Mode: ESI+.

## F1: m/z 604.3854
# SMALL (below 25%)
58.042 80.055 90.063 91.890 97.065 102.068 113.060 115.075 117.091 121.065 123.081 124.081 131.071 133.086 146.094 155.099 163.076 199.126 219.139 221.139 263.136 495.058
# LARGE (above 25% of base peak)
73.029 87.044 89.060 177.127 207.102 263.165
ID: Likely Cc1cc(CCC(=O)OCCOCCOCCOC(=O)CCc2cc(C)c(O)c(C(C)(C)C)c2)cc(C(C)(C)C)c1O or a close isomer (C34H50O8, [M+NH4]+). Elutes at 427 s.
Peaks:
263.165: C16H23O3+
219.139: C14H19O2+
207.102: C12H15O3+
177.127: C12H17O+
163.076: C10H11O2+
121.065: C8H9O+
97.065: C6H9O+
87.044: C4H7O2+
73.029: C3H5O2+
Chance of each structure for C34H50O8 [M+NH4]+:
Cc1cc(CCC(=O)OCCOCCOCCOC(=O)CCc2cc(C)c(O)c(C(C)(C)C)c2)cc(C(C)(C)C)c1O (26%)
Cc1cc(O)c(C(C)(C)C)cc1CCC(=O)OCCOCCOCCOC(=O)CCc1cc(C(C)(C)C)c(O)cc1C (8%)
CCCCc1cc(CCC(=O)OCCOCCOCCOC(=O)CCc2cc(C)c(O)c(CCCC)c2)cc(C)c1O (4%)
Cc1cc(CCC(=O)OCCOCCOCCOC(=O)CCc2cc(C)c(O)c(CC(C)C)c2)cc(CC(C)C)c1O (4%)
Cc1c(CCC(=O)OCCOCCOCCOC(=O)CCc2ccc(O)c(C(C)(C)C)c2C)ccc(O)c1C(C)(C)C (3%)
something else (55%)

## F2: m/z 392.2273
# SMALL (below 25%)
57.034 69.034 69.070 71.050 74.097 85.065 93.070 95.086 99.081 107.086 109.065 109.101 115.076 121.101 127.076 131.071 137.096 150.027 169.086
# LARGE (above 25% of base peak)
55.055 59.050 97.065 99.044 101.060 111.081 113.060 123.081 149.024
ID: By mass alone: 121.101 C9H13+, 109.101 C8H13+, 107.086 C8H11+, 95.086 C7H11+, 93.070 C7H9+, 74.097 C4H12N+, 69.070 C5H9+, 59.050 C3H7O+, 57.034 C3H5O+, 55.055 C4H7+. Formula candidates: C18H34NO8+ (96% of fragment height); C22H34NO3S+ (96% of fragment height). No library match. Elutes at 438 s.

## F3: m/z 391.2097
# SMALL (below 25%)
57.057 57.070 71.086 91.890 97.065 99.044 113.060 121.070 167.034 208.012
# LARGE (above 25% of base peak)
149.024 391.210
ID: [M+Na]+ of C20H32O6, probably Cc1cc(CCC(=O)OCCOCCOCCO)cc(C(C)(C)C)c1O. Class: Benzene and substituted derivatives. Another ion of the same compound would help confirm this. Elutes at 448 s.
Peaks:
391.210: C20H32NaO6+ precursor
167.034: C8H7O4+
149.024: C8H5O3+
71.086: C5H11+
57.070: C4H9+

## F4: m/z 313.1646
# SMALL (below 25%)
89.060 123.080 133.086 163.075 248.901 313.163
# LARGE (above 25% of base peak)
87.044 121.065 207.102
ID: C16H25O6+; most likely C16H24O6 as [M+H]+. No structure assigned. Elutes at 460 s.
Peaks:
313.163: C16H25O6+ precursor
207.102: C12H15O3+
121.065: C8H9O+
87.044: C4H7O2+
Chance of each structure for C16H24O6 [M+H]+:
COc1ccc(CCC(=O)OCCOCCOCCO)cc1 (in silico) (16%)
something else (84%)

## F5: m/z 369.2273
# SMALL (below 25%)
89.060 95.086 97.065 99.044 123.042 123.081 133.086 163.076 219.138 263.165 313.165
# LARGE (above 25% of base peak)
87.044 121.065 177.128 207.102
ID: [M+H]+ of C20H32O6, probably Cc1cc(CCC(=O)OCCOCCOCCO)cc(C(C)(C)C)c1O. Class: Benzene and substituted derivatives. Elutes at 460 s.
Peaks:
263.165: C16H23O3+
207.102: C12H15O3+
177.128: C12H17O+
163.076: C10H11O2+
133.086: C6H13O3+
121.065: C8H9O+
89.060: C4H9O2+
87.044: C4H7O2+
Chance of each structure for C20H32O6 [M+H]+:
Cc1cc(CCC(=O)OCCOCCOCCO)cc(C(C)(C)C)c1O (72%)
something else (28%)

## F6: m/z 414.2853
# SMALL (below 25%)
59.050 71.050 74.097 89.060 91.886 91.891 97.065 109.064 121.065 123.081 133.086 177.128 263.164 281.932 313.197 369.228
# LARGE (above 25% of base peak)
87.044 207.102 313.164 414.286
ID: C22H40NO6+; most likely C22H36O6 as [M+NH4]+. No structure assigned. Elutes at 461 s.
Peaks:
414.286: C22H40NO6+ precursor
313.164: C16H25O6+
207.102: C12H15O3+
177.128: C12H17O+
121.065: C8H9O+
87.044: C4H7O2+
Chance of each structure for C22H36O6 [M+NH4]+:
CCOCCOCCOCCOC(=O)CCc1cc(C)c(O)c(C(C)(C)C)c1 (in silico) (19%)
something else (81%)

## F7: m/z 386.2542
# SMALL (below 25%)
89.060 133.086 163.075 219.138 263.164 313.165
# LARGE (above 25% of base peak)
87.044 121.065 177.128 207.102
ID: [M+NH4]+ of C20H32O6, probably Cc1cc(CCC(=O)OCCOCCOCCO)cc(C(C)(C)C)c1O. Class: Benzene and substituted derivatives. Elutes at 463 s.
Peaks:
313.165: C16H25O6+ (C4H11N lost)
207.102: C12H15O3+
177.128: C12H17O+
163.075: C10H11O2+
133.086: C6H13O3+
121.065: C8H9O+
87.044: C4H7O2+
Chance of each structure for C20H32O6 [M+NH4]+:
Cc1cc(CCC(=O)OCCOCCOCCO)cc(C(C)(C)C)c1O (80%)
something else (20%)

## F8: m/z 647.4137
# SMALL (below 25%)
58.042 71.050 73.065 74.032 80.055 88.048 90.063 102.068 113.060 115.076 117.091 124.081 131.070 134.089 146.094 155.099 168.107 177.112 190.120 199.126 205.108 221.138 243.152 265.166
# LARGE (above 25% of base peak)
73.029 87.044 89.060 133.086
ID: By mass alone: 89.060 C4H9O2+, 87.044 C4H7O2+, 73.029 C3H5O2+. Formula: undetermined. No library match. Elutes at 471 s.

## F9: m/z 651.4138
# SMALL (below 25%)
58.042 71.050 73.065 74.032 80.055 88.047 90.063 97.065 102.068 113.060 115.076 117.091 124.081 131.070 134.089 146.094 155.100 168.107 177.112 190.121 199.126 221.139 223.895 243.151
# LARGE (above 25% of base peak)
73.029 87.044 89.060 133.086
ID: By mass alone: 89.060 C4H9O2+, 87.044 C4H7O2+, 73.029 C3H5O2+. Formula: undetermined. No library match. Elutes at 473 s.

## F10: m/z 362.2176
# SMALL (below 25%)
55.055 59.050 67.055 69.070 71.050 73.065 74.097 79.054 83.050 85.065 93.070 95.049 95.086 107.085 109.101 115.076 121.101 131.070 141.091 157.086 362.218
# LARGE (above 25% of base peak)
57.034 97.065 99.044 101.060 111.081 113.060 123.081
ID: C17H32NO7+; most likely C17H28O7 as [M+NH4]+. No structure assigned. Elutes at 477 s.
Peaks:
362.218: C17H32NO7+ precursor
157.086: C8H13O3+
141.091: C8H13O2+
131.070: C6H11O3+
123.081: C8H11O+
121.101: C9H13+
115.076: C6H11O2+
113.060: C6H9O2+
111.081: C7H11O+
109.101: C8H13+
107.085: C8H11+
101.060: C5H9O2+
99.044: C5H7O2+
97.065: C6H9O+
95.086: C7H11+
95.049: C6H7O+
93.070: C7H9+
85.065: C5H9O+
83.050: C5H7O+
79.054: C6H7+
73.065: C4H9O+
71.050: C4H7O+
69.070: C5H9+
67.055: C5H7+
59.050: C3H7O+
57.034: C3H5O+
55.055: C4H7+

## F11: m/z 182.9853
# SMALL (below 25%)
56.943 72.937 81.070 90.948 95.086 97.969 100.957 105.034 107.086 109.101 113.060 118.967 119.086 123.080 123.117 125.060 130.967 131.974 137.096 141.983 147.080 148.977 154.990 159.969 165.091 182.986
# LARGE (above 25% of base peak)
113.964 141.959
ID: Likely inorganic or metal-containing ion. Elutes at 479 s.

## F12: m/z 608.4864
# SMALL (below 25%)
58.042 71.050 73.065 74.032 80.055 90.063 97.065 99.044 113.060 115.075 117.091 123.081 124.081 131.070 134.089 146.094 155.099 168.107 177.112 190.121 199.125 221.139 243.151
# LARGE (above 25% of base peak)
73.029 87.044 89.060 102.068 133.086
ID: By mass alone: 89.060 C4H9O2+, 87.044 C4H7O2+, 73.029 C3H5O2+. Formula: undetermined. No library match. Elutes at 484 s.

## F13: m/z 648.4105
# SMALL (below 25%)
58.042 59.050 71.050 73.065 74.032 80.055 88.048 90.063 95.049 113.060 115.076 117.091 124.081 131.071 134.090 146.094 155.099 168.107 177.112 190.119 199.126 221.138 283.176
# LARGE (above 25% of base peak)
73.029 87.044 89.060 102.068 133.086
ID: By mass alone: 89.060 C4H9O2+, 87.044 C4H7O2+, 73.029 C3H5O2+. Formula: undetermined. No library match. Elutes at 486 s.

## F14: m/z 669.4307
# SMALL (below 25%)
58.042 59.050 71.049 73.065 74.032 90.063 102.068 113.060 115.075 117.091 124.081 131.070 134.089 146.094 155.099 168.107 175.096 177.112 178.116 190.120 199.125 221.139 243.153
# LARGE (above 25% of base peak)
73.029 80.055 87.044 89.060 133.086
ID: By mass alone: 89.060 C4H9O2+, 87.044 C4H7O2+, 73.029 C3H5O2+. Formula: undetermined. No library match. Elutes at 488 s.

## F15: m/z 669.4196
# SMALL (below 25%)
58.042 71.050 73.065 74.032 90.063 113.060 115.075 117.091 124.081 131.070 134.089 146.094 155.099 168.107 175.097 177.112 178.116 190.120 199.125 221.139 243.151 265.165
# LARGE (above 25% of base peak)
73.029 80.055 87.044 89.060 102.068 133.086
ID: By mass alone: 89.060 C4H9O2+, 87.044 C4H7O2+, 73.029 C3H5O2+. Formula: undetermined. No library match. Elutes at 488 s.

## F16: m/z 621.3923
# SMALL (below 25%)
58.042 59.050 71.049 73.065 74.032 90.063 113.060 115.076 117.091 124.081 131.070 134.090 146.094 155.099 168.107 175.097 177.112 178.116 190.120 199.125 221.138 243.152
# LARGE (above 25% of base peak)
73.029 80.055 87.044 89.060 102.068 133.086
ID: By mass alone: 89.060 C4H9O2+, 87.044 C4H7O2+, 73.029 C3H5O2+. Formula: undetermined. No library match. Elutes at 488 s.

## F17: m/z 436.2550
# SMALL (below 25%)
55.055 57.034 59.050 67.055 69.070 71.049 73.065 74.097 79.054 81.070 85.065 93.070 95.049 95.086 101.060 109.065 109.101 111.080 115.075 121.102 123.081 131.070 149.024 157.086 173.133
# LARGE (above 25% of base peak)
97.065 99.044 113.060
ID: C20H38NO9+; most likely C20H34O9 as [M+NH4]+. No structure assigned. Elutes at 488 s.
Peaks:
173.133: C13H17+
157.086: C8H13O3+
149.024: C8H5O3+
131.070: C6H11O3+
123.081: C8H11O+
121.102: C9H13+
115.075: C6H11O2+
113.060: C6H9O2+
111.080: C7H11O+
109.101: C8H13+
109.065: C7H9O+
101.060: C5H9O2+
99.044: C5H7O2+
97.065: C6H9O+
95.086: C7H11+
95.049: C6H7O+
93.070: C7H9+
85.065: C5H9O+
81.070: C6H9+
79.054: C6H7+
73.065: C4H9O+
71.049: C4H7O+
69.070: C5H9+
67.055: C5H7+
59.050: C3H7O+
57.034: C3H5O+
55.055: C4H7+

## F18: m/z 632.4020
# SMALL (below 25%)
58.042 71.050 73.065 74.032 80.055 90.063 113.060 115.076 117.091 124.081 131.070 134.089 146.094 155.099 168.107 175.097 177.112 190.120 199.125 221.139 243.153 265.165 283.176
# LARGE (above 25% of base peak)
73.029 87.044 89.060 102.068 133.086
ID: By mass alone: 89.060 C4H9O2+, 87.044 C4H7O2+, 73.029 C3H5O2+. Formula: undetermined. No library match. Elutes at 489 s.

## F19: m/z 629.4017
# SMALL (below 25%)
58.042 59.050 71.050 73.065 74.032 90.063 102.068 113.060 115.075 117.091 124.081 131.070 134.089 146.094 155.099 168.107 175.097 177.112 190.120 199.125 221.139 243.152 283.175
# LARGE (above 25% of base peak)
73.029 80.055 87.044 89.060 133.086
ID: By mass alone: 89.060 C4H9O2+, 87.044 C4H7O2+, 73.029 C3H5O2+. Formula: undetermined. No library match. Elutes at 489 s.

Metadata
Instrument: Q Exactive
This injection: run type: blank
Study: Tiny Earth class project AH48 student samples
